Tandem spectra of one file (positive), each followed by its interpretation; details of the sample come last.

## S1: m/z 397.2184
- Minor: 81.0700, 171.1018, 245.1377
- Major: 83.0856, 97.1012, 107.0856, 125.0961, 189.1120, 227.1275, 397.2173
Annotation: Best ion formula, uncertain: C19H34NaO7+. This ion alone may not settle the call. Confidence 0.72. RT 263 s.
Peaks: 81.0700 = C6H9+; 83.0856 = C6H11+; 97.1012 = C7H13+; 107.0856 = C8H11+; 171.1018 = C9H15O3+; 189.1120 = C9H17O4+; 227.1275 = C12H19O4+; 245.1377 = C12H21O5+; 397.2173 = C19H34NaO7+ precursor

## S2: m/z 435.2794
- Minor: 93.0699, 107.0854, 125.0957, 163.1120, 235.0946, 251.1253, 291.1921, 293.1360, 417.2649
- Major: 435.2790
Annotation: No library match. No confident formula. By mass alone: 163.1120 C11H15O+, 107.0854 C8H11+, 93.0699 C7H9+. RT 250 s.

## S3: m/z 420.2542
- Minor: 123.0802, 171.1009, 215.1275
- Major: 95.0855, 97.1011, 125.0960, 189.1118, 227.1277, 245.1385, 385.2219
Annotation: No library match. No confident formula. By mass alone: 97.1011 C7H13+, 95.0855 C7H11+. RT 254 s.

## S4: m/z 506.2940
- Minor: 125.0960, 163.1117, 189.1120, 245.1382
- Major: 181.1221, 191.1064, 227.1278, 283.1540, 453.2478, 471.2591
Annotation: C24H44NO10+; most likely C24H40O10 as [M+NH4]+. No structure assigned. Confidence 0.88. RT 265 s.
Peaks: 163.1117 = C11H15O+; 181.1221 = C11H17O2+; 189.1120 = C9H17O4+; 191.1064 = C12H15O2+; 227.1278 = C12H19O4+; 245.1382 = C12H21O5+; 283.1540 = C15H23O5+; 453.2478 = C24H37O8+ loss of 2 H2O + NH3; 471.2591 = C24H39O9+ loss of H2O + NH3

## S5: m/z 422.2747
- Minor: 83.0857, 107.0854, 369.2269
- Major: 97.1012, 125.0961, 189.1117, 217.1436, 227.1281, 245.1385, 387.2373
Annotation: Best ion formula, uncertain: C20H40NO8+. RT 248 s.
Peaks: 83.0857 = C6H11+; 97.1012 = C7H13+; 107.0854 = C8H11+; 189.1117 = C9H17O4+; 217.1436 = C11H21O4+; 227.1281 = C12H19O4+; 245.1385 = C12H21O5+; 369.2269 = C20H33O6+ loss of 2 H2O + NH3; 387.2373 = C20H35O7+ loss of H2O + NH3

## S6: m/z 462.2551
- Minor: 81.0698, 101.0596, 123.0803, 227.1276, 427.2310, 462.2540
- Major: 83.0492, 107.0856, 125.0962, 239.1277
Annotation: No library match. No confident formula. By mass alone: 107.0856 C8H11+, 101.0596 C5H9O2+, 83.0492 C5H7O+, 81.0698 C6H9+. RT 265 s.

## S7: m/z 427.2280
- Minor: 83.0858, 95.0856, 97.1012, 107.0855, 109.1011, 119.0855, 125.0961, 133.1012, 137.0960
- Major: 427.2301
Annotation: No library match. Formula candidates: C17H35N2O10+ 0.34. By mass alone: 137.0960 C9H13O+, 119.0855 C9H11+, 109.1011 C8H13+, 107.0855 C8H11+, 97.1012 C7H13+, 95.0856 C7H11+, 83.0858 C6H11+. RT 268 s.

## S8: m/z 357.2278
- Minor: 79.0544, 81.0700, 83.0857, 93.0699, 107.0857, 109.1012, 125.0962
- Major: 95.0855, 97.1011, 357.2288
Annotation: C19H33O6+; most likely C19H32O6 as [M+H]+. No structure assigned. Confidence 0.78. RT 251 s.
Peaks: 79.0544 = C6H7+; 81.0700 = C6H9+; 83.0857 = C6H11+; 93.0699 = C7H9+; 95.0855 = C7H11+; 97.1011 = C7H13+; 107.0857 = C8H11+; 109.1012 = C8H13+; 357.2288 = C19H33O6+ precursor

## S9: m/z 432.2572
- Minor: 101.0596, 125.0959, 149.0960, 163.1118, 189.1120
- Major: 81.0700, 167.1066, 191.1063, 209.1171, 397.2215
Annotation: C21H38NO8+; most likely C21H34O8 as [M+NH4]+. No structure assigned. A better scan would help confirm this. Confidence 0.85. RT 252 s.
Peaks: 81.0700 = C6H9+; 101.0596 = C5H9O2+; 149.0960 = C10H13O+; 163.1118 = C11H15O+; 167.1066 = C10H15O2+; 189.1120 = C9H17O4+; 191.1063 = C12H15O2+; 209.1171 = C12H17O3+; 397.2215 = C21H33O7+ loss of H2O + NH3

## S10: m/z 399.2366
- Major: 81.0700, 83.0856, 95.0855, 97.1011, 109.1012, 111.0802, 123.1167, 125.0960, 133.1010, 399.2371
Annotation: Best ion formula, uncertain: C21H35O7+. This ion alone may not settle the call. Confidence 0.85. RT 270 s.
Peaks: 81.0700 = C6H9+; 83.0856 = C6H11+; 95.0855 = C7H11+; 97.1011 = C7H13+; 109.1012 = C8H13+; 111.0802 = C7H11O+; 123.1167 = C9H15+; 399.2371 = C21H35O7+ precursor

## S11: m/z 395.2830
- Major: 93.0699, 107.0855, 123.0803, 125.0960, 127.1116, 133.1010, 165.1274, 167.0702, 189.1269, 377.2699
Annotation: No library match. No confident formula. By mass alone: 165.1274 C11H17O+, 127.1116 C8H15O+, 107.0855 C8H11+, 93.0699 C7H9+. RT 269 s.

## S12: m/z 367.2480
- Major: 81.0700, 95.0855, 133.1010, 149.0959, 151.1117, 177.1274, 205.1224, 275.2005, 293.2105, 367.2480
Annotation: C21H35O5+; most likely C21H34O5 as [M+H]+. No structure assigned. A better scan would help confirm this. Confidence 0.81. RT 254 s.
Peaks: 81.0700 = C6H9+; 95.0855 = C7H11+; 149.0959 = C10H13O+; 151.1117 = C10H15O+; 177.1274 = C12H17O+; 205.1224 = C13H17O2+; 275.2005 = C18H27O2+ loss of C3H8O3; 293.2105 = C18H29O3+ loss of C3H6O2; 367.2480 = C21H35O5+ precursor

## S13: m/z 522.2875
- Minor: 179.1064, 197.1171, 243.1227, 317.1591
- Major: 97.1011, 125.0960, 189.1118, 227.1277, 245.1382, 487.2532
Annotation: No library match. No confident formula. By mass alone: 97.1011 C7H13+. RT 249 s.

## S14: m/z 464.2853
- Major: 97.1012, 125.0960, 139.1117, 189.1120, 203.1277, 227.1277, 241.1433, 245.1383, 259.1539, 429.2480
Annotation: Best ion formula, uncertain: C22H42NO9+. RT 271 s.
Peaks: 97.1012 = C7H13+; 139.1117 = C9H15O+; 189.1120 = C9H17O4+; 203.1277 = C10H19O4+; 227.1277 = C12H19O4+; 241.1433 = C13H21O4+; 245.1383 = C12H21O5+; 259.1539 = C13H23O5+; 429.2480 = C22H37O8+ loss of H2O + NH3

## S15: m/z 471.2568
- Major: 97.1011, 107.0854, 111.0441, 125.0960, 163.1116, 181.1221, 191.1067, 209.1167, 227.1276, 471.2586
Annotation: C24H39O9+; most likely C24H38O9 as [M+H]+. No structure assigned. Confidence 0.76. RT 263 s.
Peaks: 97.1011 = C7H13+; 107.0854 = C8H11+; 111.0441 = C6H7O2+; 163.1116 = C11H15O+; 181.1221 = C11H17O2+; 191.1067 = C12H15O2+; 209.1167 = C12H17O3+; 227.1276 = C12H19O4+; 471.2586 = C24H39O9+ precursor

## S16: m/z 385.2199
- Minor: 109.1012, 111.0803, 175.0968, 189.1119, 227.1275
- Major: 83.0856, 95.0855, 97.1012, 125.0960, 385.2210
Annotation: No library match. Formula candidates: C18H34NaO7+ 0.13. By mass alone: 111.0803 C7H11O+, 109.1012 C8H13+, 97.1012 C7H13+, 95.0855 C7H11+, 83.0856 C6H11+. RT 265 s.

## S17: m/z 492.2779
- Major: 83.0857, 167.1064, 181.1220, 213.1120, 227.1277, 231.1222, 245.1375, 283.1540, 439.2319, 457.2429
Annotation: Best ion formula, uncertain: C23H42NO10+. RT 250 s.
Peaks: 83.0857 = C6H11+; 167.1064 = C10H15O2+; 181.1220 = C11H17O2+; 213.1120 = C11H17O4+; 227.1277 = C12H19O4+; 231.1222 = C11H19O5+; 245.1375 = C12H21O5+; 283.1540 = C15H23O5+; 439.2319 = C23H35O8+ loss of 2 H2O + NH3; 457.2429 = C23H37O9+ loss of H2O + NH3

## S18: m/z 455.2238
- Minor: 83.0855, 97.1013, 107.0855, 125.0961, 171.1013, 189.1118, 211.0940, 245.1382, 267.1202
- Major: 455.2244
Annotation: Best ion formula, uncertain: C21H36NaO9+. RT 258 s.
Peaks: 83.0855 = C6H11+; 97.1013 = C7H13+; 107.0855 = C8H11+; 171.1013 = C9H15O3+; 189.1118 = C9H17O4+; 211.0940 = C9H16NaO4+; 245.1382 = C12H21O5+; 267.1202 = C12H20NaO5+; 455.2244 = C21H36NaO9+ precursor

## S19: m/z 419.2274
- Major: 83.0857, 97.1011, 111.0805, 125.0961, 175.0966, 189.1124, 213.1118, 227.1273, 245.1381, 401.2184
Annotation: Best ion formula, uncertain: C20H35O9+. RT 248 s.
Peaks: 83.0857 = C6H11+; 97.1011 = C7H13+; 111.0805 = C7H11O+; 175.0966 = C8H15O4+; 189.1124 = C9H17O4+; 213.1118 = C11H17O4+; 227.1273 = C12H19O4+; 245.1381 = C12H21O5+; 401.2184 = C20H33O8+ loss of H2O

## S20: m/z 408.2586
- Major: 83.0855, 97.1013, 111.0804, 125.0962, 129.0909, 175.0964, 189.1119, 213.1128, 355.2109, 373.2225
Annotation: Best ion formula, uncertain: C19H38NO8+. RT 252 s.
Peaks: 83.0855 = C6H11+; 97.1013 = C7H13+; 111.0804 = C7H11O+; 129.0909 = C7H13O2+; 175.0964 = C8H15O4+; 189.1119 = C9H17O4+; 213.1128 = C11H17O4+; 355.2109 = C19H31O6+ loss of 2 H2O + NH3; 373.2225 = C19H33O7+ loss of H2O + NH3

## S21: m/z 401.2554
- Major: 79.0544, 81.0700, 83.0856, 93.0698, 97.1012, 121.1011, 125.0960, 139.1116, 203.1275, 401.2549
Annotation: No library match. Formula candidates: C20H38N2O4P+ 0.12. By mass alone: 139.1116 C9H15O+, 97.1012 C7H13+, 93.0698 C7H9+, 83.0856 C6H11+, 81.0700 C6H9+, 79.0544 C6H7+. RT 265 s.

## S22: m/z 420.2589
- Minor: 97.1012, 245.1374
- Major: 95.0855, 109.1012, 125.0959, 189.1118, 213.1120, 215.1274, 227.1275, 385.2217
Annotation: Best ion formula, uncertain: C20H38NO8+. RT 266 s.
Peaks: 95.0855 = C7H11+; 97.1012 = C7H13+; 109.1012 = C8H13+; 189.1118 = C9H17O4+; 213.1120 = C11H17O4+; 215.1274 = C11H19O4+; 227.1275 = C12H19O4+; 245.1374 = C12H21O5+; 385.2217 = C20H33O7+ loss of H2O + NH3

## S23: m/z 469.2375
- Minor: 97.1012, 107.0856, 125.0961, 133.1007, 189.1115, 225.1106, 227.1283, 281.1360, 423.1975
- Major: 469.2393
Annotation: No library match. No confident formula. By mass alone: 107.0856 C8H11+, 97.1012 C7H13+. RT 271 s.

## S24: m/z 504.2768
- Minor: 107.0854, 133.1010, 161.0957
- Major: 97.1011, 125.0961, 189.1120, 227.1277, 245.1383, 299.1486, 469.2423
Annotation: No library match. No confident formula. By mass alone: 107.0854 C8H11+, 97.1011 C7H13+. RT 270 s.

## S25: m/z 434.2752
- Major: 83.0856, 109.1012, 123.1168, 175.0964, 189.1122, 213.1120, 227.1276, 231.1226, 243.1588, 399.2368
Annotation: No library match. Formula candidates: C21H40NO8+ 0.83. If C21H40NO8+: fragments: 399.2368 C21H35O7+, 243.1588 C13H23O4+, 231.1226 C11H19O5+, 227.1276 C12H19O4+, 213.1120 C11H17O4+, 189.1122 C9H17O4+, 175.0964 C8H15O4+, 123.1168 C9H15+, 109.1012 C8H13+, 83.0856 C6H11+. RT 266 s.

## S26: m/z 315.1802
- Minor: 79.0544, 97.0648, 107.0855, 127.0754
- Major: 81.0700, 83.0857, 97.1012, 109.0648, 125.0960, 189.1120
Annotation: C16H27O6+; most likely C16H26O6 as [M+H]+. No structure assigned. Confidence 0.83. RT 259 s.
Peaks: 79.0544 = C6H7+; 81.0700 = C6H9+; 83.0857 = C6H11+; 97.0648 = C6H9O+; 97.1012 = C7H13+; 107.0855 = C8H11+; 109.0648 = C7H9O+; 127.0754 = C7H11O2+; 189.1120 = C9H17O4+

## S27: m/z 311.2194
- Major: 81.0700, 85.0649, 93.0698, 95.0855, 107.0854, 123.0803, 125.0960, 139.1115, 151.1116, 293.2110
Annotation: Best ion formula, uncertain: C16H32NaO4+. This spectrum alone may not be enough to confirm it. Confidence 0.51. RT 269 s.
Peaks: 81.0700 = C6H9+; 85.0649 = C5H9O+; 93.0698 = C7H9+; 95.0855 = C7H11+; 107.0854 = C8H11+; 139.1115 = C9H15O+; 151.1116 = C10H15O+

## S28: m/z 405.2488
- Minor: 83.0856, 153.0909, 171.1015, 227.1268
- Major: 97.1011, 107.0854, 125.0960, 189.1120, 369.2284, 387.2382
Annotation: Best ion formula, uncertain: C20H37O8+. RT 268 s.
Peaks: 83.0856 = C6H11+; 97.1011 = C7H13+; 107.0854 = C8H11+; 153.0909 = C9H13O2+; 171.1015 = C9H15O3+; 189.1120 = C9H17O4+; 227.1268 = C12H19O4+; 369.2284 = C20H33O6+ loss of 2 H2O; 387.2382 = C20H35O7+ loss of H2O

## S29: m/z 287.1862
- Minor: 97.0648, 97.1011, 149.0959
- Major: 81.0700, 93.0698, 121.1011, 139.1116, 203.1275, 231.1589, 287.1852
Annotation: C15H27O5+; most likely C15H26O5 as [M+H]+. No structure assigned. Confidence 0.85. RT 262 s.
Peaks: 81.0700 = C6H9+; 93.0698 = C7H9+; 97.0648 = C6H9O+; 97.1011 = C7H13+; 139.1116 = C9H15O+; 149.0959 = C10H13O+; 203.1275 = C10H19O4+ loss of C5H8O; 231.1589 = C12H23O4+ loss of C3H4O; 287.1852 = C15H27O5+ precursor

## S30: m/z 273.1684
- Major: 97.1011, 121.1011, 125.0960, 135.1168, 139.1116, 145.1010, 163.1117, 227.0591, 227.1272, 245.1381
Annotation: Best ion formula, uncertain: C14H25O5+. Confidence 0.77. RT 259 s.
Peaks: 97.1011 = C7H13+; 135.1168 = C10H15+; 139.1116 = C9H15O+; 145.1010 = C11H13+; 163.1117 = C11H15O+; 227.1272 = C12H19O4+ loss of C2H6O; 245.1381 = C12H21O5+ loss of C2H4

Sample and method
Study organism: Homo sapiens
Instrument: Q Exactive
Material: surface swab
Extract: ethanol
Setting: house
Dataset: Homechem LCMS data
Keywords: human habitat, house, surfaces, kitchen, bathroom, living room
